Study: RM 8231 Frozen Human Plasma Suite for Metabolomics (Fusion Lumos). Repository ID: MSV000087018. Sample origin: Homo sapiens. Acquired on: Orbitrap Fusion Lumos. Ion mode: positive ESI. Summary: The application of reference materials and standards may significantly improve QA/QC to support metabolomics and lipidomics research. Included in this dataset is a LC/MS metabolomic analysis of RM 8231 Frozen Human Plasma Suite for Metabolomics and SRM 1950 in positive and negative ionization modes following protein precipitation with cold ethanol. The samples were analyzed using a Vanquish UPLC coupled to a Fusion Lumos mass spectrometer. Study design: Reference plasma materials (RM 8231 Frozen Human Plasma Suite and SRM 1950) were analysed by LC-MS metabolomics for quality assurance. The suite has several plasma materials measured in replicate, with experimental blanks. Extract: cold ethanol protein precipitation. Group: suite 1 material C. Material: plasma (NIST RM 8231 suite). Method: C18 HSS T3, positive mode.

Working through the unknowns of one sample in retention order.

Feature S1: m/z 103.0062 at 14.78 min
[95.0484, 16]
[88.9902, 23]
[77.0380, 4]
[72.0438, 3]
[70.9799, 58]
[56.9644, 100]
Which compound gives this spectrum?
Likely calcium adduct ion: CaC2H7O2+. Estimated probability 0.65.

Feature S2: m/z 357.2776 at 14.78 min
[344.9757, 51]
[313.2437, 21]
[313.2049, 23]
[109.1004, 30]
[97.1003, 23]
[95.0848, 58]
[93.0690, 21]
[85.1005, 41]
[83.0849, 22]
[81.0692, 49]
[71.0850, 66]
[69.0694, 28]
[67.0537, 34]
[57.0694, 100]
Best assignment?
Best ion formula, uncertain: C24H37O2+. Estimated probability 0.74.
Fragment ions: 57.0694 C4H9+ | 67.0537 C5H7+ | 69.0694 C5H9+ | 71.0850 C5H11+ | 81.0692 C6H9+ | 83.0849 C6H11+ | 85.1005 C6H13+ | 93.0690 C7H9+ | 95.0848 C7H11+ | 97.1003 C7H13+ | 109.1004 C8H13+

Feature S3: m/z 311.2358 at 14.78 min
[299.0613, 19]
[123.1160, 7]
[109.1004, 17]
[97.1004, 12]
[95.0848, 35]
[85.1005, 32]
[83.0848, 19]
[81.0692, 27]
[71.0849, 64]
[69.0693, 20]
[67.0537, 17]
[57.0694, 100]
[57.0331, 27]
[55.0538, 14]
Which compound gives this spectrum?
Best ion formula, uncertain: C22H31O+. Estimated probability 0.77.
Fragment ions: 55.0538 C4H7+ | 57.0331 C3H5O+ | 57.0694 C4H9+ | 67.0537 C5H7+ | 69.0693 C5H9+ | 71.0849 C5H11+ | 81.0692 C6H9+ | 83.0848 C6H11+ | 85.1005 C6H13+ | 95.0848 C7H11+ | 97.1004 C7H13+ | 109.1004 C8H13+ | 123.1160 C9H15+
